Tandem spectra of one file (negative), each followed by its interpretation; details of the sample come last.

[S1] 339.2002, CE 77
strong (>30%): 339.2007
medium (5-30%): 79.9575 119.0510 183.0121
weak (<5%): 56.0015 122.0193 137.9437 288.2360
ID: Reads as calcium adduct ion (CaC13H35N2O3S-). Estimated probability 0.50. The spectrum may be mixed. RT = 0.9 min

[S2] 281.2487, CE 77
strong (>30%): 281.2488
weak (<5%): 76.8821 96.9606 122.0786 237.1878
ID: The ion is C18H33O2-. May be an in-source fragment. RT = 0.9 min

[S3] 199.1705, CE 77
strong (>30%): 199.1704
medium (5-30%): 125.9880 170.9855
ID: Best ion formula, uncertain: C12H23O2-. RT = 0.9 min

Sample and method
Source: Escherichia coli
Mass spectrometer: Thermo Orbitrap Exploris 240
Sample metadata: material: bacterial cell pellet; time: 0 h; strain: clinical isolate; dose: 4x MIC
Dataset: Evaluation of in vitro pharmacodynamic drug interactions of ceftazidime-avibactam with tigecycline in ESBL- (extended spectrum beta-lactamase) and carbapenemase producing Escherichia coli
